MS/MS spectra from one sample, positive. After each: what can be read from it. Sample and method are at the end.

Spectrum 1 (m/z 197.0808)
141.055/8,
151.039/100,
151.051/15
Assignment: [M+H]+ of C10H12O4; best candidate, uncertain: beta-Hydroxypropiovanillone, COc1cc(C(=O)CCO)ccc1O. Likely class: Organooxygen compounds. Confidence 0.56. Retention 6.6 min.
Ranked candidates for C10H12O4 [M+H]+: beta-Hydroxypropiovanillone, COc1cc(C(=O)CCO)ccc1O 56%; Ethyl vanillate, CCOC(=O)c1ccc(O)c(OC)c1 4%; not listed 40%
Assigned peaks: 141.055 = C7H9O3+ (loss of C3H4O); 151.039 = C8H7O3+ (loss of C2H6O)

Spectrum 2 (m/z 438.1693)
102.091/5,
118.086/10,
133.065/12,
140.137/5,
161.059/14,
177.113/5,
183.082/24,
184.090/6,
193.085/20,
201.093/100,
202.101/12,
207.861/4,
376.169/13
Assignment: Fragments with one fitting formula: 118.086 C5H12NO2+, 102.091 C5H12NO+. Formula: undetermined. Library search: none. Retention 6.5 min.

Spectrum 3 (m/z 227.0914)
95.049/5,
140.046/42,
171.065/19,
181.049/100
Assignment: Tentatively COc1cc(C(=O)CCO)cc(OC)c1O or a related isomer (C11H14O5, [M+H]+). Likely class: Organooxygen compounds. Confidence 0.52. Retention 7.0 min.
Ranked candidates for C11H14O5 [M+H]+: COc1cc(C(=O)CCO)cc(OC)c1O 33%; 3-hydroxy-1-(3-hydroxy-4,5-dimethoxyphenyl)propan-1-one, COc1cc(C(=O)CCO)cc(O)c1OC 4%; not listed 63%
Assigned peaks: 95.049 = C6H7O+ (loss of C5H8O4); 140.046 = C7H8O3+•; 171.065 = C8H11O4+ (loss of C3H4O); 181.049 = C9H9O4+ (loss of C2H6O)

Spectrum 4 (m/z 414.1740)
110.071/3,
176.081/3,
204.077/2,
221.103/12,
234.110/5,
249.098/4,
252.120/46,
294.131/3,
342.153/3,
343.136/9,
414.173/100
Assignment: Ion C17H29NNaO9+, likely [M+Na]+ of C17H29NO9; structure open. Confidence 0.78. Retention 7.0 min.
Assigned peaks: 221.103 = C12H15NO3+•; 234.110 = C11H17NNaO3+ (loss of C6H12O6); 252.120 = C11H19NNaO4+ (loss of C6H10O5); 294.131 = C13H21NNaO5+ (loss of C4H8O4); 414.173 = C17H29NNaO9+ (precursor)

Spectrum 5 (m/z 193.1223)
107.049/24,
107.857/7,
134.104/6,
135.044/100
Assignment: Ion C12H17O2+, likely [M+H]+ of C12H16O2; structure open. Confidence 0.87. Retention 6.8 min.
Ranked candidates for C12H16O2 [M+H]+: Benzyl isovalerate, CC(C)CC(=O)OCc1ccccc1 14%; not listed 86%
Assigned peaks: 107.049 = C7H7O+ (loss of C5H10O); 135.044 = C8H7O2+ (loss of C4H10)

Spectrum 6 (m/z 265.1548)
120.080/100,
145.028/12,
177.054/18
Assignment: Tentatively Phenylalanylvaline, CC(C)C(NC(=O)C(N)Cc1ccccc1)C(=O)O or a related isomer (C14H20N2O3, [M+H]+). Likely class: Carboxylic acids and derivatives. Confidence 0.51. Retention 6.2 min.
Ranked candidates for C14H20N2O3 [M+H]+: Phenylalanylvaline, CC(C)C(NC(=O)C(N)Cc1ccccc1)C(=O)O 51%; not listed 49%
Assigned peaks: 120.080 = C8H10N+ (loss of C6H11NO3); 145.028 = C9H5O2+ (loss of C5H16N2O); 177.054 = C10H9O3+ (loss of C4H12N2)

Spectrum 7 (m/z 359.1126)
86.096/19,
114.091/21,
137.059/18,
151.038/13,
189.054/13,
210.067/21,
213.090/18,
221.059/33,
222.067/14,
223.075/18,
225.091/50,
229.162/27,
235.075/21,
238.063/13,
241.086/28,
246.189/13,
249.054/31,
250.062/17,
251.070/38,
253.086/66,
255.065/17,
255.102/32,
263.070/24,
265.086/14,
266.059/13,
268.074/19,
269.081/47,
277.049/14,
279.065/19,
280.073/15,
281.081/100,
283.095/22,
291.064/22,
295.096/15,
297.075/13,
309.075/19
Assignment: Mass differences fit CH2O2 + H2O to 295.096. Fragments with one fitting formula: 137.059 C8H9O2+, 114.091 C6H12NO+, 86.096 C5H12N+. Possible markers: 86.096 (leucine or isoleucine immonium). Formula: undetermined. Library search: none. Retention 6.7 min.

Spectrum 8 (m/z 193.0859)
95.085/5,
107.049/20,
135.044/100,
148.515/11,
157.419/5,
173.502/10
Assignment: Ion C11H13O3+, likely [M+H]+ of C11H12O3; structure open. Confidence 0.97. Retention 6.5 min.
Ranked candidates for C11H12O3 [M+H]+: Piperonyl acetone, CC(=O)CCc1ccc2c(c1)OCO2 29%; Helional, CC(C=O)Cc1ccc2c(c1)OCO2 4%; not listed 67%
Assigned peaks: 95.085 = C7H11+ (loss of C4H2O3); 107.049 = C7H7O+ (loss of C4H6O2); 135.044 = C8H7O2+ (loss of C3H6O)

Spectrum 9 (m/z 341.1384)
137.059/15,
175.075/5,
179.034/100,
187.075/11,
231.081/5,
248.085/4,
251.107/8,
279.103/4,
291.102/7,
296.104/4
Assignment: Ion C20H21O5+, likely [M+H]+ of C20H20O5; structure open. Confidence 0.72. Retention 7.0 min.
Assigned peaks: 137.059 = C8H9O2+; 175.075 = C11H11O2+ (loss of C9H10O3); 179.034 = C9H7O4+ (loss of C11H14O); 187.075 = C12H11O2+ (loss of C8H10O3); 251.107 = C17H15O2+ (loss of C3H6O3)

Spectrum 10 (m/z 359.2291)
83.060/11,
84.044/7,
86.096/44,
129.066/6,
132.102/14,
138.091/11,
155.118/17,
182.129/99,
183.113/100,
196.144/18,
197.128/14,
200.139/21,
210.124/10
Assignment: Tentatively Gln-Val-Leu, CC(C)CC(NC(=O)C(NC(=O)C(N)CCC(N)=O)C(C)C)C(=O)O or a related isomer (C16H30N4O5, [M+H]+). Confidence 0.52. Retention 6.9 min.
Ranked candidates for C16H30N4O5 [M+H]+: Gln-Val-Leu, CC(C)CC(NC(=O)C(NC(=O)C(N)CCC(N)=O)C(C)C)C(=O)O 37%; Gln-Val-Ile, CCC(C)C(NC(=O)C(NC(=O)C(N)CCC(N)=O)C(C)C)C(=O)O 11%; not listed 52%
Assigned peaks: 83.060 = C4H7N2+; 84.044 = C4H6NO+; 86.096 = C5H12N+; 129.066 = C5H9N2O2+; 132.102 = C6H14NO2+; 138.091 = C8H12NO+; 155.118 = C8H15N2O+; 182.129 = C9H16N3O+ (loss of C7H15NO4); 183.113 = C9H15N2O2+ (loss of C7H16N2O3); 196.144 = C10H18N3O+ (loss of C6H13NO4); 197.128 = C10H17N2O2+ (loss of C6H14N2O3); 200.139 = C9H18N3O2+ (loss of C7H13NO3); 210.124 = C12H18O3+•

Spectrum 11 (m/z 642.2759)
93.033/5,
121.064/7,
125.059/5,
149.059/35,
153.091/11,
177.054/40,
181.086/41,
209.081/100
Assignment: Ion C30H44NO14+, likely [M+NH4]+ of C30H40O14; structure open. Confidence 0.90. Retention 6.9 min.
Assigned peaks: 93.033 = C6H5O+; 121.064 = C8H9O+; 125.059 = C7H9O2+; 149.059 = C9H9O2+; 153.091 = C9H13O2+; 177.054 = C10H9O3+; 181.086 = C10H13O3+; 209.081 = C11H13O4+

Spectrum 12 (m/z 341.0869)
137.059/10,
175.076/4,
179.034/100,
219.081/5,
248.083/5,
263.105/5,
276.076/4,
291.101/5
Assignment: Ion C15H17O9+, likely [M+H]+ of C15H16O9; structure open. A better scan would help confirm this. Confidence 0.74. Retention 6.9 min.
Ranked candidates for C15H16O9 [M+H]+: Esculin, O=c1ccc2cc(OC3OC(CO)C(O)C(O)C3O)c(O)cc2o1 33%; Daphnin, O=c1ccc2ccc(OC3OC(CO)C(O)C(O)C3O)c(O)c2o1 3%; not listed 64%
Assigned peaks: 137.059 = C8H9O2+; 175.076 = C11H11O2+ (loss of C4H6O7); 179.034 = C9H7O4+ (loss of C6H10O5)

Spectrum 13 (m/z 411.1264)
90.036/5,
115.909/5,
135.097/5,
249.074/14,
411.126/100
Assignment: Ion C17H24NaO10+, likely [M+Na]+ of C17H24O10; structure open. Retention 6.9 min.

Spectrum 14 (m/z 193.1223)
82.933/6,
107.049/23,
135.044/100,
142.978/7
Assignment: Ion C12H17O2+, likely [M+H]+ of C12H16O2; structure open. Confidence 0.75. Retention 6.3 min.
Ranked candidates for C12H16O2 [M+H]+: Benzyl isovalerate, CC(C)CC(=O)OCc1ccccc1 16%; not listed 84%
Assigned peaks: 107.049 = C7H7O+ (loss of C5H10O); 135.044 = C8H7O2+ (loss of C4H10)

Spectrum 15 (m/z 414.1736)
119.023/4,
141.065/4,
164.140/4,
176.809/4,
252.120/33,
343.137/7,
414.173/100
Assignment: Tentative composition C17H29NNaO9+. Confidence 0.51. Retention 6.4 min.
Assigned peaks: 164.140 = C9H19NNa+; 252.120 = C11H19NNaO4+ (loss of C6H10O5); 343.137 = C16H23O8+ (loss of CH6NNaO); 414.173 = C17H29NNaO9+ (precursor)

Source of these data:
Organism: Sorghum bicolor
Instrument: Orbitrap Fusion
Method: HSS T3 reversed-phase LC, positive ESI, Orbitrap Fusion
Material: root
Strain: accession PI29
Project: Sorghum Root Metabolomics
